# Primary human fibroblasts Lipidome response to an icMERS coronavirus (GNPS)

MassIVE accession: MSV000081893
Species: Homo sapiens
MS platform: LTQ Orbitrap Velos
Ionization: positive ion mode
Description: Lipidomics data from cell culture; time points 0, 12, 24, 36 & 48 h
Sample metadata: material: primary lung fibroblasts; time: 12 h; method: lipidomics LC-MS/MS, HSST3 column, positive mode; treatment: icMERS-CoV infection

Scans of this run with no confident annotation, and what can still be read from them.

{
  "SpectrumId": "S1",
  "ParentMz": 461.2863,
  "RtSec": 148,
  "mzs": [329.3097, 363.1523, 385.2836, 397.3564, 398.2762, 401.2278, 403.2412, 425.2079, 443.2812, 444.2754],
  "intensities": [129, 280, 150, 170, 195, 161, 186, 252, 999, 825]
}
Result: Tentative composition C25H42NaO6+. Some main peaks are unassigned, so the spectrum may be mixed.

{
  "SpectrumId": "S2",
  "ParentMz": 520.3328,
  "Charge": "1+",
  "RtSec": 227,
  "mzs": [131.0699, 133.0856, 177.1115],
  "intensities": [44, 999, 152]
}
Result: [M+NH4]+ of C22H46O12, probably undecaethylene glycol, OCCOCCOCCOCCOCCOCCOCCOCCOCCOCCOCCO. Likely class: Organooxygen compounds.
Peak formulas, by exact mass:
131.0699 = C6H11O3+
133.0856 = C6H13O3+ (piece *CCOCCOCCO)
177.1115 = C8H17O4+ (piece *CCOCCOCCOCCO)
Possible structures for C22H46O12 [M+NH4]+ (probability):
0.87 undecaethylene glycol, OCCOCCOCCOCCOCCOCCOCCOCCOCCOCCOCCO
0.13 other

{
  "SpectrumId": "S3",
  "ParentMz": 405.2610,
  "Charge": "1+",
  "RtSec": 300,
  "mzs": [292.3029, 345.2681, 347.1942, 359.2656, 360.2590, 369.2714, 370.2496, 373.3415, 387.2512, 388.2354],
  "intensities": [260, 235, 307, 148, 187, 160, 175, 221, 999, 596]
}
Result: Mass differences fit NH3 to 388.2354, H2O to 387.2512. No formula scored well. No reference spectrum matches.

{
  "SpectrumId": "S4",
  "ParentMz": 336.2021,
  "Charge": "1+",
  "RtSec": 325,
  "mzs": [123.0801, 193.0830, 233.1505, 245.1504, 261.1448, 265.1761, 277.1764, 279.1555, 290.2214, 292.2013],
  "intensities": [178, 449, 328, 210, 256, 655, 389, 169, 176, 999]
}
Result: No formula scored well. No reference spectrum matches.

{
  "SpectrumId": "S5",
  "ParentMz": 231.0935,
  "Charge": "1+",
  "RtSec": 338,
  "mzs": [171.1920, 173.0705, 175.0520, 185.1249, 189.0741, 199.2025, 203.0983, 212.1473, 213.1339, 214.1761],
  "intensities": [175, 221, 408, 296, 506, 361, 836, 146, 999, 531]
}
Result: Mass differences fit CO to 203.0983. No formula scored well. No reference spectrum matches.

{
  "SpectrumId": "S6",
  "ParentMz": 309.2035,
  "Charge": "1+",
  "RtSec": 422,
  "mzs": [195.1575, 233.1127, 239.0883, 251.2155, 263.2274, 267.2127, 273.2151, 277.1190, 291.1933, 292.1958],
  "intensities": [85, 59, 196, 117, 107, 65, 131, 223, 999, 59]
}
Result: Mass differences fit H2O to 291.1933. Ranked ion formulas (unconfirmed): C18H29O4+ (score 0.21, explains 16%). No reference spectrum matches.

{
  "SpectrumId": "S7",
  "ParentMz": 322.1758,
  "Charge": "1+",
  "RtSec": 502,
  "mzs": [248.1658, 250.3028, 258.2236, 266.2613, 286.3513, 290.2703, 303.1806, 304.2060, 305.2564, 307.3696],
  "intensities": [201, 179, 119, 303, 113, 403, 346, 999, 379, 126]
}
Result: Tentative composition C16H24N3O4+.

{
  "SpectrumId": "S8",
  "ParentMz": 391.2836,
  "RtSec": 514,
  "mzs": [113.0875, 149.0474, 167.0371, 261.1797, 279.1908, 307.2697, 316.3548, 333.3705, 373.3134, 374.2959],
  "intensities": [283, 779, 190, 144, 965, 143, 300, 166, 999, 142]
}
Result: Tentative composition C24H39O4+. This scan alone may not settle the call.

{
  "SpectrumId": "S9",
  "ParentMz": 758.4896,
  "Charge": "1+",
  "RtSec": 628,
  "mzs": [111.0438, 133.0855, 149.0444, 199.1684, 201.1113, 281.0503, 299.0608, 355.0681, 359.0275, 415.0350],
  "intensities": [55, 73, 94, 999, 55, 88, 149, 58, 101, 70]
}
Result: [M+NH4]+ of C36H68O15; a weak lead is CCCCCCCCCC(=O)OCCOCCOCCOCCOCCOCCOCCOCCOCCOCCOC(=O)CCCCC(=O)O or something close to it.
Peak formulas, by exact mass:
111.0438 = C6H7O2+
133.0855 = C6H13O3+
149.0444 = C5H9O5+
199.1684 = C12H23O2+
201.1113 = C10H17O4+
281.0503 = C9H13O10+
299.0608 = C9H15O11+
Possible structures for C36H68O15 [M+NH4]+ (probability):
0.36 CCCCCCCCCC(=O)OCCOCCOCCOCCOCCOCCOCCOCCOCCOCCOC(=O)CCCCC(=O)O
0.64 other

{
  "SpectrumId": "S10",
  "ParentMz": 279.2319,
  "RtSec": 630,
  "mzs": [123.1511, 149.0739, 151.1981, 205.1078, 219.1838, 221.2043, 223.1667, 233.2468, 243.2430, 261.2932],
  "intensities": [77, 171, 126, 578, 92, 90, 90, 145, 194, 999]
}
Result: Composition C18H31O2+; not identified further. This scan alone may not settle the call. Some main peaks are unassigned, so the spectrum may be mixed.

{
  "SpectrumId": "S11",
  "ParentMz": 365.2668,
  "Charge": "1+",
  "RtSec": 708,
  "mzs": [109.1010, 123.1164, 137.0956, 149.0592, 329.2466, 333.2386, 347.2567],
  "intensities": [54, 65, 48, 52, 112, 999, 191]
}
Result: C22H37O4+; most likely C22H36O4 as [M+H]+. No structure assigned. Some main peaks are unassigned, so the spectrum may be mixed.

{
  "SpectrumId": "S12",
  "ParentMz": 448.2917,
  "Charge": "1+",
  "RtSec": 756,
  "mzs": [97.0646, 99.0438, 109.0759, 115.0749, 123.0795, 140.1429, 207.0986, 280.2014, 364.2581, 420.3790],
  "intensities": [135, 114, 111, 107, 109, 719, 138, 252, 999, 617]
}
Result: By mass alone: 140.1429 C9H18N+, 109.0759 C6H9N2+. No formula scored well. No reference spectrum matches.

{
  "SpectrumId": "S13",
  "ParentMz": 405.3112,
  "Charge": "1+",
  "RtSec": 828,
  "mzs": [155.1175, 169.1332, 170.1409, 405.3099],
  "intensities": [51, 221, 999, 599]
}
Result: Ranked ion formulas (unconfirmed): C24H41N2O3+ (score 0.85, explains 100%). If right, neutral C24H40N2O3, [M+H]+. Assuming C24H41N2O3+: fragment formulas: 169.1332 C9H17N2O+, 155.1175 C8H15N2O+. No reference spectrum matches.

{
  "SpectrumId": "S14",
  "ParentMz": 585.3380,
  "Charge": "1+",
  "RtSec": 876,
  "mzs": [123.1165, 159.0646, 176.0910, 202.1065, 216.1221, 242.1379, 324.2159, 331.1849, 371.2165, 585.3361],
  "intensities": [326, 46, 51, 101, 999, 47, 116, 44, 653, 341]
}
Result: By mass alone: 123.1165 C9H15+. Ranked ion formulas (unconfirmed): C29H49N2O10+ (score 0.09, explains 100%). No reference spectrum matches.

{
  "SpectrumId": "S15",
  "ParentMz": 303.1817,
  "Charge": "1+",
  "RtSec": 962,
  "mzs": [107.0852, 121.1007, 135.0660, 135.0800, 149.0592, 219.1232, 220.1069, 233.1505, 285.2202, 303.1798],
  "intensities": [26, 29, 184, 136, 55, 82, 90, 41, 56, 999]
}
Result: By mass alone: 121.1007 C9H13+, 107.0852 C8H11+. Ranked ion formulas (unconfirmed): C16H23N4O2+ (score 0.31, explains 90%). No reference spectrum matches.

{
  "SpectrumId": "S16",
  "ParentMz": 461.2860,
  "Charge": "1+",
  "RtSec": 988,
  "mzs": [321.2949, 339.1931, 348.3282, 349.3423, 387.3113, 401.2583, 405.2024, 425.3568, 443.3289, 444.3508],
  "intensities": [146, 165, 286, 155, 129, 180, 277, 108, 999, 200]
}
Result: Tentative composition C25H42NaO6+. Some main peaks are unassigned, so the spectrum may be mixed.

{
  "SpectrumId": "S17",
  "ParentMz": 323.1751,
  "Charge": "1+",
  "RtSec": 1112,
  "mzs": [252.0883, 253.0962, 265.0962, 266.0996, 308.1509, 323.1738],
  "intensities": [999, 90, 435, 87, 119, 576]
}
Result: [M+H]+ of C20H22N2O2; a weak lead is 1-(methylamino)-4-(pentylamino)anthracene-9,10-dione, CCCCCNc1ccc(NC)c2c1C(=O)c1ccccc1C2=O or something close to it. Likely class: Anthracenes.
Peak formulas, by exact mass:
252.0883 = C15H12N2O2+•
253.0962 = C15H13N2O2+ (C5H10 lost)
265.0962 = C16H13N2O2+ (C4H10 lost)
308.1509 = C19H20N2O2+•
323.1738 = C20H23N2O2+ precursor

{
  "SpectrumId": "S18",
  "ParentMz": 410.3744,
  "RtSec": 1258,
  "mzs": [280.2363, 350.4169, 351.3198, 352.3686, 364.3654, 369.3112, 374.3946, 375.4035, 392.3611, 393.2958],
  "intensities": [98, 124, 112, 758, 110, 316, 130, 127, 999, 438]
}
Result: Tentative composition C24H48N3O2+. This scan alone may not settle the call.
Peak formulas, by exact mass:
280.2363 = C16H30N3O+
352.3686 = C22H46N3+ (C2H2O2 lost)
364.3654 = C23H46N3+ (CH2O2 lost)
392.3611 = C24H46N3O+ (H2O lost)

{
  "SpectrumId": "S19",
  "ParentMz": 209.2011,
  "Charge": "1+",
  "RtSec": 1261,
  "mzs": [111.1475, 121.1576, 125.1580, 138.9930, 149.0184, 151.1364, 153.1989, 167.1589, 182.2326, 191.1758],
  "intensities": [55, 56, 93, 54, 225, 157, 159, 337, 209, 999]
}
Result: Composition C13H25N2+; not identified further. This scan alone may not settle the call. Some main peaks are unassigned, so the spectrum may be mixed.

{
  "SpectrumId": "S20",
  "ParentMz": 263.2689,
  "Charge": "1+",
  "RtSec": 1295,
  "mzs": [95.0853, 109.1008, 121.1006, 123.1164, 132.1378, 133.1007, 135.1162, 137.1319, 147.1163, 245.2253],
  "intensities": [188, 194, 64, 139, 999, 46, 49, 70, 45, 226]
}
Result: Tentative composition C14H35N2O2+. This scan alone may not settle the call.
Peak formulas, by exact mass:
95.0853 = C7H11+
109.1008 = C8H13+
121.1006 = C9H13+
123.1164 = C9H15+
132.1378 = C7H18NO+
135.1162 = C10H15+
137.1319 = C10H17+

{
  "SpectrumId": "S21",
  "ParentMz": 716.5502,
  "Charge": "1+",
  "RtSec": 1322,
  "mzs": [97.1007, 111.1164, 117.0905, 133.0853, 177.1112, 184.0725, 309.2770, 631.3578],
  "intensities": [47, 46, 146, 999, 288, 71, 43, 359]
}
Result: [M+NH4]+ of C36H74O12; a weak lead is CCCCCCCCCCCCCCOCCOCCOCCOCCOCCOCCOCCOCCOCCOCCOCCO or something close to it. Likely class: Organooxygen compounds.
Peak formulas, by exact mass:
97.1007 = C7H13+
111.1164 = C8H15+
117.0905 = C6H13O2+
133.0853 = C6H13O3+
177.1112 = C8H17O4+
309.2770 = C20H37O2+
Possible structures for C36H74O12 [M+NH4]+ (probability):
0.43 CCCCCCCCCCCCCCOCCOCCOCCOCCOCCOCCOCCOCCOCCOCCOCCO
0.57 other

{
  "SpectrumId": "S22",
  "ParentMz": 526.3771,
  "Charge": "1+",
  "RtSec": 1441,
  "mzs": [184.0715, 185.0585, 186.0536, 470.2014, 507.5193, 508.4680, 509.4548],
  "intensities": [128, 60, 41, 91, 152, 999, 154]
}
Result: Composition C26H55NO7P+; not identified further. The selected precursor is its M+2 isotope peak.

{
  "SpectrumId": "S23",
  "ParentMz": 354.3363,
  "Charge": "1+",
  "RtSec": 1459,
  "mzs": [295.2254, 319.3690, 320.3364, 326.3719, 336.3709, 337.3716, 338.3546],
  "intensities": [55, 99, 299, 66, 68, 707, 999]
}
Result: Tentative composition C22H44NO2+. This scan alone may not settle the call. Some main peaks are unassigned, so the spectrum may be mixed.

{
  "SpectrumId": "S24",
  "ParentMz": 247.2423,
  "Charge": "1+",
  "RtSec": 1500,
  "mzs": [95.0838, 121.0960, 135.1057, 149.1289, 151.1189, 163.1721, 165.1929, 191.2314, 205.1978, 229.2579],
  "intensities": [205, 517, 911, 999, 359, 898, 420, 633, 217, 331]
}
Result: Composition C18H31+; not identified further. This scan alone may not settle the call. Some main peaks are unassigned, so the spectrum may be mixed.

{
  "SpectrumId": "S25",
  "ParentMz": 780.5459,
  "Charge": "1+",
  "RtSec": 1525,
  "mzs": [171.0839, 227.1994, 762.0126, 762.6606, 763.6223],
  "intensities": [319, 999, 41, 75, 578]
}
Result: Tentative composition C40H78NO13+.
Peak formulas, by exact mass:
227.1994 = C14H27O2+

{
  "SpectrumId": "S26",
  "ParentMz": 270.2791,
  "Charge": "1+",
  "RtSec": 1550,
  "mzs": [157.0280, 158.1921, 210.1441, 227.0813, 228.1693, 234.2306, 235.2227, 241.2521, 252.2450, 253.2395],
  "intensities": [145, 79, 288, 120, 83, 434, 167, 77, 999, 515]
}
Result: Tentative composition C17H36NO+.

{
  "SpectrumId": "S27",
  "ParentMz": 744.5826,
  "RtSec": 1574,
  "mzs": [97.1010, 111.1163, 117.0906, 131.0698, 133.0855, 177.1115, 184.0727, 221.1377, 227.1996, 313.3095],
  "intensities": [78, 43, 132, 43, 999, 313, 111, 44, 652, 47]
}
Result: [M+NH4]+ of C38H78O12; a weak lead is CCCCCCCCCCCCCCCCOCCOCCOCCOCCOCCOCCOCCOCCOCCOCCOCCO or something close to it. Likely class: Organooxygen compounds.
Peak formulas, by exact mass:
97.1010 = C7H13+
111.1163 = C8H15+
117.0906 = C6H13O2+
131.0698 = C6H11O3+
133.0855 = C6H13O3+
177.1115 = C8H17O4+
184.0727 = C9H12O4+•
221.1377 = C10H21O5+
227.1996 = C14H27O2+
313.3095 = C20H41O2+
Possible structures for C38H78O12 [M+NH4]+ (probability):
0.47 CCCCCCCCCCCCCCCCOCCOCCOCCOCCOCCOCCOCCOCCOCCOCCOCCO
0.53 other

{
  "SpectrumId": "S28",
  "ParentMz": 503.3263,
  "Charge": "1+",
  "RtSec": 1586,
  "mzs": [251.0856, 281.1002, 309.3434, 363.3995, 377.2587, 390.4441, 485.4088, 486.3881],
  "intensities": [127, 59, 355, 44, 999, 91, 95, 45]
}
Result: Tentative composition C30H48O4P+. This scan alone may not settle the call.
Possible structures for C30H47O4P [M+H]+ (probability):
0.23 bis(4-nonylphenyl) hydrogen phosphate, CCCCCCCCCc1ccc(OP(=O)(O)Oc2ccc(CCCCCCCCC)cc2)cc1
0.06 bis[4-(6-methyloctan-3-yl)phenyl] hydrogen phosphate, CCC(C)CCC(CC)c1ccc(OP(=O)(O)Oc2ccc(C(CC)CCC(C)CC)cc2)cc1
0.71 other

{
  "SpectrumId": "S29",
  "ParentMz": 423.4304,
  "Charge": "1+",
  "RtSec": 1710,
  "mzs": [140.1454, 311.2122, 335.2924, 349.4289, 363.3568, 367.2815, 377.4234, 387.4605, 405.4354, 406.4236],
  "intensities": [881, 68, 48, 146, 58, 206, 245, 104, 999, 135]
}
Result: Mass differences fit CH2O2 to 377.4234, C2H2O3 to 349.4289. No formula scored well. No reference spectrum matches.

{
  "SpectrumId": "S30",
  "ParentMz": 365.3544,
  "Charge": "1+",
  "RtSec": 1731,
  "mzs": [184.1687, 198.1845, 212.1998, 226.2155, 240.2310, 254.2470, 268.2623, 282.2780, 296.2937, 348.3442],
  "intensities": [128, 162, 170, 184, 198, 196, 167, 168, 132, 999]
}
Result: No formula scored well. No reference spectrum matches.

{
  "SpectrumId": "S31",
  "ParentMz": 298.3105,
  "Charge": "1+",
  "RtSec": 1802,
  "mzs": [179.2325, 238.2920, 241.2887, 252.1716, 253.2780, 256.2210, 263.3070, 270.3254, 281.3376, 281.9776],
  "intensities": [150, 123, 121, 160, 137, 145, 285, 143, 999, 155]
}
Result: Composition C19H40NO+; not identified further.

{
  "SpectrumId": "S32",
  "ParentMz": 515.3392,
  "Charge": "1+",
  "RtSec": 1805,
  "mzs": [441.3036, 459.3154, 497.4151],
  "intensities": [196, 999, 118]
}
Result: Ranked ion formulas (unconfirmed): C28H51O6S+ (score 0.08, explains 66%). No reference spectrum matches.

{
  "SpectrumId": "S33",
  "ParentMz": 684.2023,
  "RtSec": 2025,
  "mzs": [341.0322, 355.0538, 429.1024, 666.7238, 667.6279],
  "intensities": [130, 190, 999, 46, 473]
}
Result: Reads as siloxane background ion. This scan alone may not settle the call.

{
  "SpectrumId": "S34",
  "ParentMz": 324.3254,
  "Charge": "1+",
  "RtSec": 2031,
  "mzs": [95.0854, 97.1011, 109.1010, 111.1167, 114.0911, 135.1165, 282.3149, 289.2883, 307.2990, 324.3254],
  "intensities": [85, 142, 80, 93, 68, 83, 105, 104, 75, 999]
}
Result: Tentatively the lipid FA 21:1 amide (C21H41NO, [M+H]+).
Peak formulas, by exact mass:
95.0854 = C7H11+
97.1011 = C7H13+
109.1010 = C8H13+
111.1167 = C8H15+
114.0911 = C6H12NO+
135.1165 = C10H15+
282.3149 = C19H40N+ (C2H2O lost)
289.2883 = C21H37+ (H2O + NH3 lost)
307.2990 = C21H39O+ (NH3 lost)
324.3254 = C21H42NO+ precursor
